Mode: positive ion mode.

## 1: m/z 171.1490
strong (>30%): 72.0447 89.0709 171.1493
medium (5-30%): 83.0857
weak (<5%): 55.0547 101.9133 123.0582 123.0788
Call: Likely formula C9H18N2O ([M+H]+, ion C9H19N2O+). Observed at 8.6 min.
Fragment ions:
- m/z 171.1493 C9H19N2O+ precursor
- m/z 89.0709 C3H9N2O+ (C6H10 lost)
- m/z 83.0857 C6H11+ (C3H8N2O lost)
- m/z 72.0447 C3H6NO+ (C6H13N lost)
- m/z 55.0547 C4H7+
Ranked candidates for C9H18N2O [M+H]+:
- 3-Cyclohexyl-1,1-dimethylurea, CN(C)C(=O)NC1CCCCC1 0.28
- something else 0.72

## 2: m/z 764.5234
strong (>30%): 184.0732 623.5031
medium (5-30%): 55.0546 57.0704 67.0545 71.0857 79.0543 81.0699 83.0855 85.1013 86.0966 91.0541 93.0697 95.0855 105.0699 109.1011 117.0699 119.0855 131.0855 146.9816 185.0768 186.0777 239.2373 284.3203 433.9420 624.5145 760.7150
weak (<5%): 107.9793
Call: Tentative composition C43H75NO8P+. Observed at 8.5 min.
Fragment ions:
- m/z 623.5031 C41H67O4+
- m/z 239.2373 C16H31O+
- m/z 184.0732 C5H15NO4P+
- m/z 131.0855 C10H11+
- m/z 119.0855 C9H11+
- m/z 117.0699 C9H9+
- m/z 109.1011 C8H13+
- m/z 105.0699 C8H9+
- m/z 95.0855 C7H11+
- m/z 93.0697 C7H9+
- m/z 91.0541 C7H7+
- m/z 86.0966 C5H12N+
- m/z 85.1013 C6H13+
- m/z 83.0855 C6H11+
- m/z 81.0699 C6H9+
- m/z 79.0543 C6H7+
- m/z 71.0857 C5H11+
- m/z 67.0545 C5H7+
- m/z 57.0704 C4H9+
- m/z 55.0546 C4H7+

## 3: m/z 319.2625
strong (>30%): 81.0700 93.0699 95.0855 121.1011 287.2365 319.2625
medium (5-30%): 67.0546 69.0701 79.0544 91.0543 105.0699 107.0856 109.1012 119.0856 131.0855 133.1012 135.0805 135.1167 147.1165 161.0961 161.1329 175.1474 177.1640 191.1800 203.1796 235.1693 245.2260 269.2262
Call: Tentatively the lipid FA 20:3;O methyl ester (C21H36O3, [M+H-H2O]+). Observed at 8.7 min.
Fragment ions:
- m/z 319.2625 C21H35O2+ precursor
- m/z 287.2365 C20H31O+ (CH4O lost)
- m/z 269.2262 C20H29+ (CH6O2 lost)
- m/z 245.2260 C18H29+ (C3H6O2 lost)
- m/z 235.1693 C15H23O2+ (C6H12 lost)
- m/z 203.1796 C15H23+
- m/z 191.1800 C14H23+
- m/z 177.1640 C13H21+
- m/z 175.1474 C13H19+
- m/z 161.1329 C12H17+
- m/z 161.0961 C11H13O+
- m/z 147.1165 C11H15+
- m/z 135.1167 C10H15+
- m/z 135.0805 C9H11O+
- m/z 133.1012 C10H13+
- m/z 131.0855 C10H11+
- m/z 121.1011 C9H13+
- m/z 119.0856 C9H11+
- m/z 109.1012 C8H13+
- m/z 107.0856 C8H11+
- m/z 105.0699 C8H9+
- m/z 95.0855 C7H11+
- m/z 93.0699 C7H9+
- m/z 91.0543 C7H7+
- m/z 81.0700 C6H9+
- m/z 79.0544 C6H7+
- m/z 69.0701 C5H9+
- m/z 67.0546 C5H7+

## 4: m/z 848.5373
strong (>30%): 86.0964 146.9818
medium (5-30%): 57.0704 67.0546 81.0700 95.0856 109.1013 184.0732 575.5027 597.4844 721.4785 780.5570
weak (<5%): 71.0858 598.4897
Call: Tentative composition C45H80NNaO10P+. Another ion of the same compound would help confirm this. Observed at 8.7 min.
Fragment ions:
- m/z 146.9818 C2H5NaO4P+
- m/z 109.1013 C8H13+
- m/z 95.0856 C7H11+
- m/z 86.0964 C5H12N+
- m/z 81.0700 C6H9+
- m/z 67.0546 C5H7+
- m/z 57.0704 C4H9+

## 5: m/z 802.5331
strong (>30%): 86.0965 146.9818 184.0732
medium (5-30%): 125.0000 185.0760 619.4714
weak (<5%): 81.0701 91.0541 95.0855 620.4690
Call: Tentative composition C44H78NNaO8P+. Class: Glycerophospholipids. Observed at 8.8 min.
Fragment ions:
- m/z 146.9818 C2H5NaO4P+
- m/z 95.0855 C7H11+
- m/z 86.0965 C5H12N+

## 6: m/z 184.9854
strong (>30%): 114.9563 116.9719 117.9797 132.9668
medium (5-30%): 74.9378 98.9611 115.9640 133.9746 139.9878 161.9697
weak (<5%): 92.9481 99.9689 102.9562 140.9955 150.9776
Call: Reads as inorganic or metal-containing ion. Observed at 8.5 min.

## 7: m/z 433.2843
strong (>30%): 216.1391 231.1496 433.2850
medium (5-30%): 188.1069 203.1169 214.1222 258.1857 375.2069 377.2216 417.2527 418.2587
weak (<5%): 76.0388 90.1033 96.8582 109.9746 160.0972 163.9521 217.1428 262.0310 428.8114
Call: Likely CCOc1ccc2c(c1)C(C)=CC(C)(C)N2c1cc(OCC)cc2c1NC(C)(C)C=C2C (C28H36N2O2, [M+H]+). Class: Quinolines and derivatives. Observed at 8.6 min.
Fragment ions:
- m/z 433.2850 C28H37N2O2+ precursor
- m/z 417.2527 C27H33N2O2+ (CH4 lost)
- m/z 377.2216 C24H29N2O2+ (C4H8 lost)
- m/z 375.2069 C24H27N2O2+ (C4H10 lost)
- m/z 258.1857 C17H24NO+
- m/z 231.1496 C14H19N2O+
- m/z 216.1391 C14H18NO+
- m/z 214.1222 C14H16NO+
- m/z 203.1169 C12H15N2O+
- m/z 188.1069 C12H14NO+
Ranked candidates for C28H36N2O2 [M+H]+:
- CCOc1ccc2c(c1)C(C)=CC(C)(C)N2c1cc(OCC)cc2c1NC(C)(C)C=C2C 0.78
- CCOc1ccc2c(c1)C(C)=CC(C)(C)N2c1c(OCC)ccc2c1C(C)=CC(C)(C)N2 0.04
- something else 0.18

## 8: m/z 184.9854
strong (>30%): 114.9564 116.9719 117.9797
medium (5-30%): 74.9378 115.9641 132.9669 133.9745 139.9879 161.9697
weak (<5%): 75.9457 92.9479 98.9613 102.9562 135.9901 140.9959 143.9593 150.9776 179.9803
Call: Reads as inorganic or metal-containing ion. Observed at 9.0 min.

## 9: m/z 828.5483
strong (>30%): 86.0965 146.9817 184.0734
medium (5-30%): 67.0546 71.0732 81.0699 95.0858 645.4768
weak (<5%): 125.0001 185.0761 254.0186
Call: Likely formula C46H80NO8P ([M+Na]+, ion C46H80NNaO8P+). Observed at 8.8 min.
Fragment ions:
- m/z 146.9817 C2H5NaO4P+
- m/z 95.0858 C7H11+
- m/z 86.0965 C5H12N+
- m/z 81.0699 C6H9+
- m/z 67.0546 C5H7+

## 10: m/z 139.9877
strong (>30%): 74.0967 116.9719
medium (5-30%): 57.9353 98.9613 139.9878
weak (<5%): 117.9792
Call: Reads as inorganic or metal-containing ion. A better scan would help confirm this. Observed at 8.6 min.

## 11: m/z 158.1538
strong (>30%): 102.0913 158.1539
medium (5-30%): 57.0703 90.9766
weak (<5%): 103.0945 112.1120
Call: Likely formula C9H19NO ([M+H]+, ion C9H20NO+). Observed at 8.6 min.
Fragment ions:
- m/z 158.1539 C9H20NO+ precursor
- m/z 112.1120 C7H14N+ (C2H6O lost)
- m/z 102.0913 C5H12NO+ (C4H8 lost)
- m/z 57.0703 C4H9+

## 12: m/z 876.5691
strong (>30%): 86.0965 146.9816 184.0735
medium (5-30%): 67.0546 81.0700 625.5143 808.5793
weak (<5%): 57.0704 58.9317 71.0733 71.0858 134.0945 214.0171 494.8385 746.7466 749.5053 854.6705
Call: Fragments with one fitting formula: 86.0965 C5H12N+, 81.0700 C6H9+, 67.0546 C5H7+. Observed at 8.6 min.

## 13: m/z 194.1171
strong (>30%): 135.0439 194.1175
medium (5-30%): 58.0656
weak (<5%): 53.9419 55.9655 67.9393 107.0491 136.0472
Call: [M]+ of C11H16NO2; best candidate, uncertain: (4-carboxyphenyl)methyl-trimethylazanium, C[N+](C)(C)Cc1ccc(C(=O)O)cc1. Observed at 8.9 min.
Fragment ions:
- m/z 194.1175 C11H16NO2+ precursor
- m/z 135.0439 C8H7O2+ (C3H9N lost)
- m/z 107.0491 C7H7O+ (C4H9NO lost)
- m/z 58.0656 C3H8N+
Ranked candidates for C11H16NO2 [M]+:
- (4-carboxyphenyl)methyl-trimethylazanium, C[N+](C)(C)Cc1ccc(C(=O)O)cc1 0.57
- (3-carboxyphenyl)methyl-trimethylazanium, C[N+](C)(C)Cc1cccc(C(=O)O)c1 0.06
- something else 0.37

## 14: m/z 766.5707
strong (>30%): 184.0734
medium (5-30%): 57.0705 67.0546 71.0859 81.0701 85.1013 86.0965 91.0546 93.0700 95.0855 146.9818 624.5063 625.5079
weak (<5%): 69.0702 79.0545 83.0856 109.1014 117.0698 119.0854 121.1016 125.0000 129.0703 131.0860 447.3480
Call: Tentative composition C44H81NO7P+. A better scan would help confirm this. Observed at 8.9 min.
Fragment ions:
- m/z 184.0734 C5H15NO4P+
- m/z 95.0855 C7H11+
- m/z 93.0700 C7H9+
- m/z 91.0546 C7H7+
- m/z 86.0965 C5H12N+
- m/z 85.1013 C6H13+
- m/z 81.0701 C6H9+
- m/z 71.0859 C5H11+
- m/z 67.0546 C5H7+
- m/z 57.0705 C4H9+

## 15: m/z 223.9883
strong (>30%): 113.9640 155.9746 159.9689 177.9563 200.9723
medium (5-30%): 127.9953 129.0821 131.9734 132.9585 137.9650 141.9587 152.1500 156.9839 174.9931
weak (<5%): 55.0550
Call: Reads as inorganic or metal-containing ion. Observed at 8.8 min.

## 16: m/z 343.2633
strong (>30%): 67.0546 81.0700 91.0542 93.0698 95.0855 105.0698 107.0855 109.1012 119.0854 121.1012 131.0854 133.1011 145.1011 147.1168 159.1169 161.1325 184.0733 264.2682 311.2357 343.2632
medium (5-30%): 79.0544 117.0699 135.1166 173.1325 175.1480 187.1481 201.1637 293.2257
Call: Fragments with one fitting formula: 173.1325 C13H17+, 161.1325 C12H17+, 159.1169 C12H15+, 147.1168 C11H15+, 145.1011 C11H13+, 135.1166 C10H15+, 133.1011 C10H13+, 131.0854 C10H11+, 121.1012 C9H13+, 119.0854 C9H11+, 117.0699 C9H9+, 109.1012 C8H13+, 107.0855 C8H11+, 105.0698 C8H9+, 95.0855 C7H11+, 93.0698 C7H9+, 91.0542 C7H7+, 81.0700 C6H9+, 79.0544 C6H7+, 67.0546 C5H7+. Often a marker: 91.0542 (benzyl or tropylium); isomers are possible. Observed at 8.6 min.

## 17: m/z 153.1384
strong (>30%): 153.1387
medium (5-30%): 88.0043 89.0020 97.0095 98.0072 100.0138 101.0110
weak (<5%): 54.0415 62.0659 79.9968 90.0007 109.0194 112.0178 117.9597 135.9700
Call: Tentative composition C9H17N2+. A better scan would help confirm this. Observed at 8.9 min.

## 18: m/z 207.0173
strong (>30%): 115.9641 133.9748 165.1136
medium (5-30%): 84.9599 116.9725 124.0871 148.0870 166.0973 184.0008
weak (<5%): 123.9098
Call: Unassigned. Observed at 8.6 min.

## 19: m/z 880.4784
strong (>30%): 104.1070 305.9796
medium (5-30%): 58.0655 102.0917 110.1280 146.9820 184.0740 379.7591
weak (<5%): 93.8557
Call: Fragments with one fitting formula: 104.1070 C5H14NO+, 102.0917 C5H12NO+, 58.0655 C3H8N+. Often a marker: 104.1070 (choline); isomers are possible. Observed at 8.6 min.
